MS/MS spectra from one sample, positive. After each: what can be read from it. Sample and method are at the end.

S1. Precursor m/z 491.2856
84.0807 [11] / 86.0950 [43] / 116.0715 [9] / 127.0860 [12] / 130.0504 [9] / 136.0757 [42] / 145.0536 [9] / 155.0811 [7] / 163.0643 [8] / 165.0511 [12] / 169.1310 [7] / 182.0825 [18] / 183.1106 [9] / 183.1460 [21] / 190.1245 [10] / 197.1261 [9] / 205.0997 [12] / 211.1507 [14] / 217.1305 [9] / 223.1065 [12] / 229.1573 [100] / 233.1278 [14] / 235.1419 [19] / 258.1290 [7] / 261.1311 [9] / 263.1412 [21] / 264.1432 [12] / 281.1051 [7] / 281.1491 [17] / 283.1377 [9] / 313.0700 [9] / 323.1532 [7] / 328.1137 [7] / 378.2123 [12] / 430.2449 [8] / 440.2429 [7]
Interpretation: Tentative composition C25H39N4O6+. Estimated probability 0.59. Retention time: 156 s.
Assigned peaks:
378.2123 C20H30N2O5+•
283.1377 C12H19N4O4+
281.1491 C14H21N2O4+
264.1432 C11H22NO6+
258.1290 C19H16N+
233.1278 C13H17N2O2+
223.1065 C11H15N2O3+
205.0997 C16H13+
182.0825 C12H10N2+•
165.0511 C4H9N2O5+
155.0811 C7H11N2O2+
136.0757 C8H10NO+
130.0504 C5H8NO3+
127.0860 C6H11N2O+
116.0715 C5H10NO2+
84.0807 C5H10N+
Possible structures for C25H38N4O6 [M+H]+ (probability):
tyrosyl-l-valyl-l-prolyl-l-leucine, CC(C)CC(NC(=O)C1CCCN1C(=O)C(NC(=O)C(N)Cc1ccc(O)cc1)C(C)C)C(=O)O: 0.34
not listed: 0.66

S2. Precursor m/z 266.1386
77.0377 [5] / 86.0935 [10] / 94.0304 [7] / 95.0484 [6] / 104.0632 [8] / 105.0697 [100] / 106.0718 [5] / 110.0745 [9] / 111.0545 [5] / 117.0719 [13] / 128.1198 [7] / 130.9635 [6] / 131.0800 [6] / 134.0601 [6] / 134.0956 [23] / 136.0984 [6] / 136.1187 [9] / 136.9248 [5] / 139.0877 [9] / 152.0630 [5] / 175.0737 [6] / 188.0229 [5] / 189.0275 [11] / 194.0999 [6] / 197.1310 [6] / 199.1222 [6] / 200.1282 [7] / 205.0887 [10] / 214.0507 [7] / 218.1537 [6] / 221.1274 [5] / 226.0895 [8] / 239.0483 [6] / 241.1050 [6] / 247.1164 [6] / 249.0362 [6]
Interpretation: Tentative composition C14H20NO4+. Estimated probability 0.79. Retention time: 157 s.
Assigned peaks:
200.1282 C10H18NO3+
134.0956 C9H12N+
134.0601 C8H8NO+
105.0697 C8H9+
95.0484 C6H7O+
77.0377 C6H5+

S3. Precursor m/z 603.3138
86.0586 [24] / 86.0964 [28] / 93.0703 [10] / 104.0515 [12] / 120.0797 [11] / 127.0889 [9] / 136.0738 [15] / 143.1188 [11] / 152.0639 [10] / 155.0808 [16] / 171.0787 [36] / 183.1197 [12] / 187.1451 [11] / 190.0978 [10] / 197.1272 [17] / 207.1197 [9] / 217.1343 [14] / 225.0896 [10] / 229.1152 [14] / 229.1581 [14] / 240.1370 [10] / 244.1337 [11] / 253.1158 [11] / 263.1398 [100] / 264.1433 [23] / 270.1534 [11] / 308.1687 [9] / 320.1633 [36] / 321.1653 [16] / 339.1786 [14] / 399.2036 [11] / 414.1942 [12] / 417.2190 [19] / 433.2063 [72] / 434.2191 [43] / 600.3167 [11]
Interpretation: C29H43N6O8+; most likely C29H42N6O8 as [M+H]+. No structure assigned. This scan alone may not settle the call. Estimated probability 0.92. Retention time: 159 s.
Assigned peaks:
434.2191 C23H32NO7+
417.2190 C26H29N2O3+
414.1942 C26H26N2O3+•
320.1633 C21H22NO2+
270.1534 C10H24NO7+
263.1398 C14H19N2O3+
244.1337 C15H18NO2+
240.1370 C16H18NO+
229.1581 C16H21O+
229.1152 C5H17N4O6+
217.1343 C13H17N2O+
190.0978 C10H12N3O+
187.1451 C9H19N2O2+
171.0787 C10H9N3+•
155.0808 C7H11N2O2+
143.1188 C7H15N2O+
120.0797 C8H10N+
93.0703 C7H9+
86.0964 C5H12N+

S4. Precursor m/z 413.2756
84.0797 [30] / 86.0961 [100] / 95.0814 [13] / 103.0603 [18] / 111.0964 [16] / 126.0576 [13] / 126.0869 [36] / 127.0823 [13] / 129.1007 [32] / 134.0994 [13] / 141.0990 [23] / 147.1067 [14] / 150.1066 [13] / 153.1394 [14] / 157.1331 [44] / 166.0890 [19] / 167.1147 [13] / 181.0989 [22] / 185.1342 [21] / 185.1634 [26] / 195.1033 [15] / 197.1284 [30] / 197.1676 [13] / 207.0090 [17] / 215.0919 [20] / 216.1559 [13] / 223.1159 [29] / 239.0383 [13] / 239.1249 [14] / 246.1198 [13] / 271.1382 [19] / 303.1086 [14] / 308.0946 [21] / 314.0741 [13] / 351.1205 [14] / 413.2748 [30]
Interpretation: Tentative composition C20H37N4O5+. This ion alone may not settle the call. Retention time: 159 s.

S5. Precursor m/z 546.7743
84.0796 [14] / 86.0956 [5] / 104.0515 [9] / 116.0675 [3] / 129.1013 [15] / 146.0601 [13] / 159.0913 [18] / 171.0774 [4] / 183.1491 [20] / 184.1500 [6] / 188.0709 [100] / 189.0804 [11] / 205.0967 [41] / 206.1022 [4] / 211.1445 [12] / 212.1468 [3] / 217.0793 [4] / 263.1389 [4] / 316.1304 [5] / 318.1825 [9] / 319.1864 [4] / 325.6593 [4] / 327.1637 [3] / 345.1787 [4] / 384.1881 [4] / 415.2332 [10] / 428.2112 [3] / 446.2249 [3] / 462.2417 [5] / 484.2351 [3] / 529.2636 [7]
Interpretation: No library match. Formula: undetermined. By mass alone: 159.0913 C10H11N2+, 86.0956 C5H12N+, 84.0796 C5H10N+. Retention time: 161 s.

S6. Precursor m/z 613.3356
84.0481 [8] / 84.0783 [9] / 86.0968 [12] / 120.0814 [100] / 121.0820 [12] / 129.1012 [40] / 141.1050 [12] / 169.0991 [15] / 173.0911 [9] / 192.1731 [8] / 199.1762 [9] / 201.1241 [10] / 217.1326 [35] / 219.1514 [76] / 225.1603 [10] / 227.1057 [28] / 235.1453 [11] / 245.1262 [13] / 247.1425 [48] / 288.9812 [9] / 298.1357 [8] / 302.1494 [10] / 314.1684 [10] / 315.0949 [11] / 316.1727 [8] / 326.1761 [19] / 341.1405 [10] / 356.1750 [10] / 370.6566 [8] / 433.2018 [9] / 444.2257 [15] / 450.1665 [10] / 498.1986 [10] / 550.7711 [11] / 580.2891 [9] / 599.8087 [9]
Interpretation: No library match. Formula: undetermined. By mass alone: 120.0814 C8H10N+, 86.0968 C5H12N+. Retention time: 162 s.

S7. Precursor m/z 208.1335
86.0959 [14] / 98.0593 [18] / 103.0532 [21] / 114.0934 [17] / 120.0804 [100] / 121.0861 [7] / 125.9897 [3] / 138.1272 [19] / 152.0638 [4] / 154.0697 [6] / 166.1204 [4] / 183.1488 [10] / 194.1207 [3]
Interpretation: Ion formula C12H18NO2+; adduct and structure open. This scan alone may not settle the call. Estimated probability 0.98. Retention time: 163 s.
Assigned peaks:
138.1272 C9H16N+
120.0804 C8H10N+
103.0532 C8H7+
98.0593 C5H8NO+
86.0959 C5H12N+

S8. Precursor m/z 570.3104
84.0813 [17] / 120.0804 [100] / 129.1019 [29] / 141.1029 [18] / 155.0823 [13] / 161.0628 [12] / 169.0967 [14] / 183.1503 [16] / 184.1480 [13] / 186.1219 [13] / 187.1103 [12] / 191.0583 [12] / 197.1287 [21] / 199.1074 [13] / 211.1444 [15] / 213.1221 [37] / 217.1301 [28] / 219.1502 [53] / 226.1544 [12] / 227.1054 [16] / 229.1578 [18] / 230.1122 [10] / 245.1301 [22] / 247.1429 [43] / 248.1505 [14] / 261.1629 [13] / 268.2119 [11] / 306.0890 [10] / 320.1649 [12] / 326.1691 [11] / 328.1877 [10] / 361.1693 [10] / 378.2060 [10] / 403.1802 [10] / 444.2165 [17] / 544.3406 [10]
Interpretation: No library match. Formula: undetermined. By mass alone: 141.1029 C7H13N2O+, 120.0804 C8H10N+, 84.0813 C5H10N+. Retention time: 164 s.

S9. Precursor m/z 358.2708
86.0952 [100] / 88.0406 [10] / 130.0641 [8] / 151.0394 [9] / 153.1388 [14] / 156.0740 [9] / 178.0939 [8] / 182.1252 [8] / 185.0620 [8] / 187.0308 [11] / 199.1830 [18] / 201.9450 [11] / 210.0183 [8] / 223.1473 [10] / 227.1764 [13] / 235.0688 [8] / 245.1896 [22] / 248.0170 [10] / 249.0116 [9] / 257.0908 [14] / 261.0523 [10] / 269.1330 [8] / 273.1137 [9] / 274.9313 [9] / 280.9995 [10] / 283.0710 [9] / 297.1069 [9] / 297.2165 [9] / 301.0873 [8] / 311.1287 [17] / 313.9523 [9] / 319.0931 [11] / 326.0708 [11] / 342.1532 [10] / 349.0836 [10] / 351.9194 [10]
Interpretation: Tentative composition C18H36N3O4+. Estimated probability 0.52. Retention time: 165 s.
Assigned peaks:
297.2165 C16H29N2O3+
245.1896 C17H25O+
227.1764 C12H23N2O2+
153.1388 C9H17N2+
151.0394 C8H7O3+
130.0641 C9H8N+
86.0952 C5H12N+
Possible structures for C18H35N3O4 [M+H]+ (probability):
Leu-leu-leu, CC(C)CC(N)C(=O)NC(CC(C)C)C(=O)NC(CC(C)C)C(=O)O: 0.23
Ile-Ile-Ile, CCC(C)C(N)C(=O)NC(C(=O)NC(C(=O)O)C(C)CC)C(C)CC: 0.05
not listed: 0.72

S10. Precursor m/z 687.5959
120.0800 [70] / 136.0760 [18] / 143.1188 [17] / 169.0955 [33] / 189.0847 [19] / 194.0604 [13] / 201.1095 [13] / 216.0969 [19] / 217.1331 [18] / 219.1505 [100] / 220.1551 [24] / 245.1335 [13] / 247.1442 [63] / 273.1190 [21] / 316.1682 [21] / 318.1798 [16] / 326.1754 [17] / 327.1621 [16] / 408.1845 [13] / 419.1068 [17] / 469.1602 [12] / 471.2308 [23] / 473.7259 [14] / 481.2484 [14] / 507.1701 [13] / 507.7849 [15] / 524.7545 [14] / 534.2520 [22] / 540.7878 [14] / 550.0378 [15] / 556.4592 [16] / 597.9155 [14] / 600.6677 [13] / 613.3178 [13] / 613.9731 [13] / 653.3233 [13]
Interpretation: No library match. Formula: undetermined. By mass alone: 143.1188 C7H15N2O+. Retention time: 165 s.

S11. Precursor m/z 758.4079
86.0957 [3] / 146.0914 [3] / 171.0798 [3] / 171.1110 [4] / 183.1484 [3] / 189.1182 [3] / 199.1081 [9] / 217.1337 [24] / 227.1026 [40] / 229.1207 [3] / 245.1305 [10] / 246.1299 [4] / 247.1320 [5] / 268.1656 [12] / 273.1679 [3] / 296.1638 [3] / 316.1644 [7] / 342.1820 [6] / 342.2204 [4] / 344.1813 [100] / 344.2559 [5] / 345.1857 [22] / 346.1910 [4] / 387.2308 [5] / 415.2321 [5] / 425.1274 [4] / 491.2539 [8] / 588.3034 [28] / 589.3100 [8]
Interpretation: C37H56N7O10+; most likely C37H55N7O10 as [M+H]+. No structure assigned. Estimated probability 0.85. Retention time: 166 s.
Assigned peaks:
589.3100 C31H45N2O9+
342.1820 C19H24N3O3+
316.1644 C17H22N3O3+
268.1656 C13H22N3O3+
247.1320 C15H19O3+
245.1305 C19H17+
217.1337 C13H17N2O+
199.1081 C9H15N2O3+
Possible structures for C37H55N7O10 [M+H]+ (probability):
CC(NC(=O)C(N)C(C)C)C(=O)N1CCCC1C(=O)NC(Cc1ccccc1)C(=O)N1CCCC1C(=O)NC(CCC(=O)O)C(=O)NC(C(=O)O)C(C)C (in silico): 0.22
not listed: 0.78

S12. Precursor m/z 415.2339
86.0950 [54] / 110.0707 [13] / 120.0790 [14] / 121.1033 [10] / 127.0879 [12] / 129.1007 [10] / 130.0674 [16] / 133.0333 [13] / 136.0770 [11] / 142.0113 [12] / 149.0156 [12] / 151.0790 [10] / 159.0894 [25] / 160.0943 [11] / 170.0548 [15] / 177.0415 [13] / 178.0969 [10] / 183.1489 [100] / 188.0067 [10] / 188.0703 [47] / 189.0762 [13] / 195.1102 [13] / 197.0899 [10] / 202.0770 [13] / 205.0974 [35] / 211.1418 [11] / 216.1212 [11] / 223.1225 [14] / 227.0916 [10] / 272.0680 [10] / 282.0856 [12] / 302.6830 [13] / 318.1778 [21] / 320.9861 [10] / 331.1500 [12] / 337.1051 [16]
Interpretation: Tentative composition C22H31N4O4+. Estimated probability 0.56. Retention time: 167 s.
Assigned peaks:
331.1500 C17H21N3O4+•
272.0680 C13H10N3O4+
227.0916 C12H11N4O+
223.1225 C15H15N2+
205.0974 C11H13N2O2+
202.0770 C16H10+•
188.0703 C11H10NO2+
183.1489 C10H19N2O+
178.0969 C9H12N3O+
177.0415 C7H5N4O2+
170.0548 C6H8N3O3+
110.0707 C5H8N3+
Possible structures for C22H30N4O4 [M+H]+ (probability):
CCC(C)C(NC(=O)C1CCCN1)C(=O)NC(Cc1c[nH]c2ccccc12)C(=O)O: 0.23
CC(C)CC(NC(=O)C1CCCN1)C(=O)NC(Cc1c[nH]c2ccccc12)C(=O)O: 0.16
not listed: 0.61

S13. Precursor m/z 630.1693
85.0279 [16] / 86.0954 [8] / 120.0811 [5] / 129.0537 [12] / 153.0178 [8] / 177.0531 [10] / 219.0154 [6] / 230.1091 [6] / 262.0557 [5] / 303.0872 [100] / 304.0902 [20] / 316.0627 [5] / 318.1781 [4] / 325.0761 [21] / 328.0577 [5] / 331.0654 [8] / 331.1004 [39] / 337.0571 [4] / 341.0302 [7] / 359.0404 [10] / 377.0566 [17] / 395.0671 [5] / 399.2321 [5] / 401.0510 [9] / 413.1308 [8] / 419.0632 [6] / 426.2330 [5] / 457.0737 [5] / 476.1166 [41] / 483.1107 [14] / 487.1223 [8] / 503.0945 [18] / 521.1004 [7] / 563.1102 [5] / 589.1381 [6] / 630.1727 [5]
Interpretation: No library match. Formula: undetermined. By mass alone: 86.0954 C5H12N+, 85.0279 C4H5O2+. Retention time: 171 s.

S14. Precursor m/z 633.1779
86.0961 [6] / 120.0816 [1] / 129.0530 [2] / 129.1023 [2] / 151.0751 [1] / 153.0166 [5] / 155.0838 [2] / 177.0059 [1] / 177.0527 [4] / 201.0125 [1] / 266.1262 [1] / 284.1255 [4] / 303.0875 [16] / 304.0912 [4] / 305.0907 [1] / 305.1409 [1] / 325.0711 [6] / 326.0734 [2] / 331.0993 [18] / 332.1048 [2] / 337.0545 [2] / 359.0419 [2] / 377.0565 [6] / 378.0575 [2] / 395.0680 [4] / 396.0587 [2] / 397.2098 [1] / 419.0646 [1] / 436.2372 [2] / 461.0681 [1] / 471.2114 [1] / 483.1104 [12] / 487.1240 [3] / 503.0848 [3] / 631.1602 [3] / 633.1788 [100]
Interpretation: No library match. Formula: undetermined. By mass alone: 120.0816 C8H10N+, 86.0961 C5H12N+. Retention time: 172 s.

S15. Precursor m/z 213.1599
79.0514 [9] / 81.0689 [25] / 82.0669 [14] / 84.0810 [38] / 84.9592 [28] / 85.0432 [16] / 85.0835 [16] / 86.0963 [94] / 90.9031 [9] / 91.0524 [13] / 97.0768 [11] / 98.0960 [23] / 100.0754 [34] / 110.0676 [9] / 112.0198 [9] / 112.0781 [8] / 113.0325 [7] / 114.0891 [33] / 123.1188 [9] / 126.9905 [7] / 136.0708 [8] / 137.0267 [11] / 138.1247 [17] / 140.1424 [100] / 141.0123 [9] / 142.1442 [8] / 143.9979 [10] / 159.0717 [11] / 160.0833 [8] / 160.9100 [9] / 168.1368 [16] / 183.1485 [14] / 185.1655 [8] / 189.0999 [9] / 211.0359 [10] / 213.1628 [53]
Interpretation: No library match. Tentative formulas, best first: C11H21N2O2+, score 0.40. Neutral losses: CH2O to 183.1485. By mass alone: 140.1424 C9H18N+, 98.0960 C6H12N+, 97.0768 C5H9N2+, 86.0963 C5H12N+, 84.0810 C5H10N+. Retention time: 173 s.

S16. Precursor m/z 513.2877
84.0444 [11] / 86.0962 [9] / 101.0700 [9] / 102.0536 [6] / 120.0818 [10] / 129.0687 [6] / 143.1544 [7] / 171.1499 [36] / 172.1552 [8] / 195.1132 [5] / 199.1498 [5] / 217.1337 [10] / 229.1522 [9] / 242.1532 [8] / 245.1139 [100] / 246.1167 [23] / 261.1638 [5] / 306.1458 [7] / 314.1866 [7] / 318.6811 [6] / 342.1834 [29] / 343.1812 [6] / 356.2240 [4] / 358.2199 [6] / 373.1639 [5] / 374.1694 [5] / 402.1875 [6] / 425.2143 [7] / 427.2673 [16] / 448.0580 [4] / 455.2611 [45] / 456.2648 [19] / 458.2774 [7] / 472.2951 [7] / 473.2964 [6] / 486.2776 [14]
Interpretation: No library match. Formula: undetermined. Neutral losses: HCN to 486.2776. By mass alone: 171.1499 C9H19N2O+, 143.1544 C8H19N2+, 120.0818 C8H10N+, 101.0700 C4H9N2O+, 86.0962 C5H12N+, 84.0444 C4H6NO+. Retention time: 174 s.

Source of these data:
Organism: Enterococcus faecium
Instrument: maXis
Sample: material: bacterial culture; time: 72 h anaerobic incubation; extract: methanol; method: polar C18 reverse phase, positive ESI, maXis Q-ToF; strain: Enterococcus faecium ERV165; medium: fecal culture medium with bile salts
Project: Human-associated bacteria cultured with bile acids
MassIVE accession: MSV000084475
